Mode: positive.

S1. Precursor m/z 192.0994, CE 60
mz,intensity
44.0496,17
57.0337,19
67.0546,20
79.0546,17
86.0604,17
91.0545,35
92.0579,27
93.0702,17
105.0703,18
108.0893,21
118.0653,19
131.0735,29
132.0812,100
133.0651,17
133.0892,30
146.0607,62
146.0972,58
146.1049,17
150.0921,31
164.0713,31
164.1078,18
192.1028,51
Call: By mass alone: 150.0921 C9H12NO+, 93.0702 C7H9+, 86.0604 C4H8NO+, 79.0546 C6H7+, 67.0546 C5H7+, 57.0337 C3H5O+, 44.0496 C2H6N+. Formula: undetermined. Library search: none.

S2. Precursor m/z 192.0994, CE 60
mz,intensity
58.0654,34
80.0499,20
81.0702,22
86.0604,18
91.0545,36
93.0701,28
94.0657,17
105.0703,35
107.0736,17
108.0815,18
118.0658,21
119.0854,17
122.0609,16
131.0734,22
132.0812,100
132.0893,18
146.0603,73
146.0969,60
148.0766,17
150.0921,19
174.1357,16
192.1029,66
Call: By mass alone: 150.0921 C9H12NO+, 122.0609 C7H8NO+, 118.0658 C8H8N+, 108.0815 C7H10N+, 94.0657 C6H8N+, 93.0701 C7H9+, 86.0604 C4H8NO+, 81.0702 C6H9+, 80.0499 C5H6N+, 58.0654 C3H8N+. Formula: undetermined. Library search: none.

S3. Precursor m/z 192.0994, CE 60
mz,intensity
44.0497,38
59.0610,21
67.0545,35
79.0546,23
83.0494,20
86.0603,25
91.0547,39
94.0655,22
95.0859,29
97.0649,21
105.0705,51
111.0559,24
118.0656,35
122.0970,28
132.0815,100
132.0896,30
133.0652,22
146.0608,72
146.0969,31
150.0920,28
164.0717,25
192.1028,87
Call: By mass alone: 150.0920 C9H12NO+, 122.0970 C8H12N+, 118.0656 C8H8N+, 97.0649 C6H9O+, 95.0859 C7H11+, 94.0655 C6H8N+, 86.0603 C4H8NO+, 83.0494 C5H7O+, 79.0546 C6H7+, 67.0545 C5H7+, 59.0610 C2H7N2+, 44.0497 C2H6N+. Formula: undetermined. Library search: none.

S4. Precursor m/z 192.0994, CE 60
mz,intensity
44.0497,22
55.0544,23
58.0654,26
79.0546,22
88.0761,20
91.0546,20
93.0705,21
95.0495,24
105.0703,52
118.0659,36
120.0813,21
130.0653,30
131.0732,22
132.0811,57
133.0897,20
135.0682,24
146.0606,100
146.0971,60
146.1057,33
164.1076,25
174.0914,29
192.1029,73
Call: By mass alone: 146.0606 C9H8NO+, 120.0813 C8H10N+, 118.0659 C8H8N+, 95.0495 C6H7O+, 93.0705 C7H9+, 88.0761 C4H10NO+, 79.0546 C6H7+, 58.0654 C3H8N+, 55.0544 C4H7+, 44.0497 C2H6N+. Commonly read as 120.0813 (phenylalanine immonium), though other structures fit. Formula: undetermined. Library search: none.

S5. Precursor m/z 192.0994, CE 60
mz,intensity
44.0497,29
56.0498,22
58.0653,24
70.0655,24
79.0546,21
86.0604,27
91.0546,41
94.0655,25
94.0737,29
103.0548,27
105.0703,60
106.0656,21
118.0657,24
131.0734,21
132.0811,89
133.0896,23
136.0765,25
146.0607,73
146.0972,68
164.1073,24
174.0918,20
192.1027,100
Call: By mass alone: 136.0765 C8H10NO+, 118.0657 C8H8N+, 94.0655 C6H8N+, 86.0604 C4H8NO+, 79.0546 C6H7+, 70.0655 C4H8N+, 58.0653 C3H8N+, 56.0498 C3H6N+, 44.0497 C2H6N+. Commonly read as 136.0765 (tyrosine immonium), 70.0655 (proline immonium), though other structures fit. Formula: undetermined. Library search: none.

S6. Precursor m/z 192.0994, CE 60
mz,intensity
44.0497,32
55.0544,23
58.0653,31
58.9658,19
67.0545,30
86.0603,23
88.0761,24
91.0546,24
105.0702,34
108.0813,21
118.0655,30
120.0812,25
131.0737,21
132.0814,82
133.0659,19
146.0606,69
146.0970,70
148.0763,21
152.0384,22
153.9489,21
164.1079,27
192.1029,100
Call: By mass alone: 148.0763 C9H10NO+, 146.0606 C9H8NO+, 120.0812 C8H10N+, 118.0655 C8H8N+, 108.0813 C7H10N+, 88.0761 C4H10NO+, 86.0603 C4H8NO+, 67.0545 C5H7+, 58.0653 C3H8N+, 55.0544 C4H7+, 44.0497 C2H6N+. Commonly read as 120.0812 (phenylalanine immonium), though other structures fit. Formula: undetermined. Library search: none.

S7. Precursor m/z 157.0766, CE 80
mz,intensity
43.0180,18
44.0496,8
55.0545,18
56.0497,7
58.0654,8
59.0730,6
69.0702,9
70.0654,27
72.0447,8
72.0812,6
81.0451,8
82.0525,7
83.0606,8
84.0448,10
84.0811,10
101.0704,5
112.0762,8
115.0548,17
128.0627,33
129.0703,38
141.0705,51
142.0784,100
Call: By mass alone: 129.0703 C10H9+, 115.0548 C9H7+, 69.0702 C5H9+, 55.0545 C4H7+. Formula: undetermined. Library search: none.

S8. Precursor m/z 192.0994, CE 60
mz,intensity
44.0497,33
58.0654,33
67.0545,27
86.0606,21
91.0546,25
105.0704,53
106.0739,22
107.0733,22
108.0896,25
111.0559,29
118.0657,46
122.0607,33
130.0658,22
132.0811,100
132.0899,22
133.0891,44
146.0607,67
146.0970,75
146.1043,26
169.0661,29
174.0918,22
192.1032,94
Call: By mass alone: 122.0607 C7H8NO+, 118.0657 C8H8N+, 86.0606 C4H8NO+, 67.0545 C5H7+, 58.0654 C3H8N+, 44.0497 C2H6N+. Formula: undetermined. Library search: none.

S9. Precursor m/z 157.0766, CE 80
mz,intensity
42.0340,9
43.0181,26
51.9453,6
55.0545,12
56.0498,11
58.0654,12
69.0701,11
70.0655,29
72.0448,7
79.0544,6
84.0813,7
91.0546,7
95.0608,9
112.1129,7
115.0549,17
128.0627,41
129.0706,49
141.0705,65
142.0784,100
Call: By mass alone: 129.0706 C10H9+, 115.0549 C9H7+, 79.0544 C6H7+, 69.0701 C5H9+, 55.0545 C4H7+. Formula: undetermined. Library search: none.

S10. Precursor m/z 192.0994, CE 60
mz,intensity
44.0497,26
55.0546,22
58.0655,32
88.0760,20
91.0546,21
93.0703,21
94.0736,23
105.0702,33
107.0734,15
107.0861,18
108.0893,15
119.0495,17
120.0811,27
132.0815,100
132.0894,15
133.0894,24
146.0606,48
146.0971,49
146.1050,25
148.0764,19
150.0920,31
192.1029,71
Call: By mass alone: 150.0920 C9H12NO+, 146.0606 C9H8NO+, 120.0811 C8H10N+, 107.0861 C8H11+, 93.0703 C7H9+, 88.0760 C4H10NO+, 58.0655 C3H8N+, 55.0546 C4H7+, 44.0497 C2H6N+. Commonly read as 120.0811 (phenylalanine immonium), though other structures fit. Formula: undetermined. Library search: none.

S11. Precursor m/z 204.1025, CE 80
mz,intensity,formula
53.0389,41,C4H5+
55.0182,33,C3H3O+
55.0544,74,C4H7+
56.0497,50,C3H6N+
57.0337,30,C3H5O+
67.0545,52,C5H7+
68.0498,45,C4H6N+
69.0338,38,C4H5O+
70.0655,88,C4H8N+
79.0547,34,C6H7+
81.0705,29,C6H9+
82.0654,39,C5H8N+
84.0448,85,C4H6NO+
91.0547,100,C7H7+
92.0580,32,
96.0449,56,C5H6NO+
103.0544,33,C8H7+
105.0706,45,C8H9+
106.0739,43,
143.0741,30,C10H9N+•
143.0814,30,
144.0816,46,C10H10N+
Call: Tentative composition C12H14NO2+. Estimated probability 0.86.

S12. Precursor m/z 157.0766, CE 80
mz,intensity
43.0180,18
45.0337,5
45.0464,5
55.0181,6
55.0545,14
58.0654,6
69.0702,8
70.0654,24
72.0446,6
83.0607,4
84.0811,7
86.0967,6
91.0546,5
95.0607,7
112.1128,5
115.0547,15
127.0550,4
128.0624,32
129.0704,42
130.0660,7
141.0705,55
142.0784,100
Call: By mass alone: 130.0660 C9H8N+, 129.0704 C10H9+, 115.0547 C9H7+, 69.0702 C5H9+, 55.0545 C4H7+. Formula: undetermined. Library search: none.

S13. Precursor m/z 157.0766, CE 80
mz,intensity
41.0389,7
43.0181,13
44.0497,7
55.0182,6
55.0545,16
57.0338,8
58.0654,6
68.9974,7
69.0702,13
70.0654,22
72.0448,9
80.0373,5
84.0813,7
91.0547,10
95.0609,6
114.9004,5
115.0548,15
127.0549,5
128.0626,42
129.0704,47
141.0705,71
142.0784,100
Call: By mass alone: 129.0704 C10H9+, 115.0548 C9H7+, 69.0702 C5H9+, 55.0545 C4H7+, 41.0389 C3H5+. Formula: undetermined. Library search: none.

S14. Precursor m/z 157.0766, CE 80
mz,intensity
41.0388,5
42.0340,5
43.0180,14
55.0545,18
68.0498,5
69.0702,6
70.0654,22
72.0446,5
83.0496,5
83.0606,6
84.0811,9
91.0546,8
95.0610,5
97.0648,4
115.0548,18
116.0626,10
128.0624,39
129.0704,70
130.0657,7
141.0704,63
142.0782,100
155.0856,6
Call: By mass alone: 130.0657 C9H8N+, 129.0704 C10H9+, 115.0548 C9H7+, 69.0702 C5H9+, 55.0545 C4H7+. Formula: undetermined. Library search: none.

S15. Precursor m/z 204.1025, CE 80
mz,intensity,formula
55.0545,83,C4H7+
56.0498,35,C3H6N+
57.0339,41,C3H5O+
59.9401,33,
67.0546,61,C5H7+
68.0498,41,C4H6N+
69.0338,44,C4H5O+
70.0654,75,C4H8N+
84.0448,100,C4H6NO+
86.9271,29,
91.0547,86,C7H7+
94.0657,49,C6H8N+
95.0859,32,C7H11+
96.0447,60,C5H6NO+
98.0603,54,C5H8NO+
105.0703,50,C8H9+
112.0762,34,C6H10NO+
130.0655,47,C9H8N+
144.0814,54,C10H10N+
146.0973,37,C10H12N+
146.1050,34,
153.8375,38,
Call: Tentative composition C12H14NO2+. Estimated probability 0.66.

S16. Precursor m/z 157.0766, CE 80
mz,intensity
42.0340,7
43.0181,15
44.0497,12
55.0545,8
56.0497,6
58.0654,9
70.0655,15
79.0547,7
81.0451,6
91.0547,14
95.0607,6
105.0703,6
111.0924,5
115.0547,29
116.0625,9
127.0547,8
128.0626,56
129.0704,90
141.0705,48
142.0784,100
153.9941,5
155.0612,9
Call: By mass alone: 129.0704 C10H9+, 127.0547 C10H7+, 115.0547 C9H7+, 79.0547 C6H7+, 55.0545 C4H7+. Formula: undetermined. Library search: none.

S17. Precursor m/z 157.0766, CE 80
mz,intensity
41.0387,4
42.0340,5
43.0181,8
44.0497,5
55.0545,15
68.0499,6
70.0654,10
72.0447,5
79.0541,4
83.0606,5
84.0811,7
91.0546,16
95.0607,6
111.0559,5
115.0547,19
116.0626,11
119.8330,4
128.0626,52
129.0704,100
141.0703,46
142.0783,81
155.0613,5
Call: By mass alone: 129.0704 C10H9+, 115.0547 C9H7+, 55.0545 C4H7+. Formula: undetermined. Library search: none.

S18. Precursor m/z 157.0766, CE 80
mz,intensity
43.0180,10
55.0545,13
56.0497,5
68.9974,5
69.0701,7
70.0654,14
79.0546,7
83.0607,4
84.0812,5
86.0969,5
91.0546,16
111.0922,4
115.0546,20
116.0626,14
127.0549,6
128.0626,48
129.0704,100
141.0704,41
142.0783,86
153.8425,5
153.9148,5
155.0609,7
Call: By mass alone: 129.0704 C10H9+, 127.0549 C10H7+, 115.0546 C9H7+, 79.0546 C6H7+, 69.0701 C5H9+, 55.0545 C4H7+. Formula: undetermined. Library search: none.

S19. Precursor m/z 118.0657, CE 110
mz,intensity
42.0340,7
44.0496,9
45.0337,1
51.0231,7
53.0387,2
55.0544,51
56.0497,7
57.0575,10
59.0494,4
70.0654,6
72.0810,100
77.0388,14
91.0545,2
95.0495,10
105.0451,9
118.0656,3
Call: Composition C8H8N+; not identified further. Possibly formed in the source. Much of the strong signal is not assigned to this ion.

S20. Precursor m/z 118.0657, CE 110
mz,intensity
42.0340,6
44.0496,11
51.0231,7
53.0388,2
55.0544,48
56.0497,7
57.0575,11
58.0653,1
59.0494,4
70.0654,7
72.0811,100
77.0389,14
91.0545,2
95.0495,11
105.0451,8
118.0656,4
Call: Tentative composition C8H8N+. Possibly formed in the source. Much of the strong signal is not assigned to this ion.

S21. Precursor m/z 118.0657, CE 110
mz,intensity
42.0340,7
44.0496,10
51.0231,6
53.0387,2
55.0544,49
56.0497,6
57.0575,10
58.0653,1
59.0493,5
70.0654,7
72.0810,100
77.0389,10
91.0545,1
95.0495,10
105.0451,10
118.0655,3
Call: Tentative composition C8H8N+. Possibly formed in the source. Much of the strong signal is not assigned to this ion.

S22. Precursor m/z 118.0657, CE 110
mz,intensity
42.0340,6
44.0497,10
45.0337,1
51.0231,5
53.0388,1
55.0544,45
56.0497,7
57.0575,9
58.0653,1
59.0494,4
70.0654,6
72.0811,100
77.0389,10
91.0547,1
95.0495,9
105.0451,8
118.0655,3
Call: Tentative composition C8H8N+. Possibly formed in the source. Much of the strong signal is not assigned to this ion.

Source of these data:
Instrument: Thermo Orbitrap Exploris 480
Preparation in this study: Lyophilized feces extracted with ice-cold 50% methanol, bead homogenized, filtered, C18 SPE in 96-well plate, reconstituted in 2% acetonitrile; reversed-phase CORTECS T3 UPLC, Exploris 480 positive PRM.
Material: feces
Clinical group: ME/CFS patient
Extract: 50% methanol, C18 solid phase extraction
Run details: condition: MECFS; sample source: Fecal sample
Title: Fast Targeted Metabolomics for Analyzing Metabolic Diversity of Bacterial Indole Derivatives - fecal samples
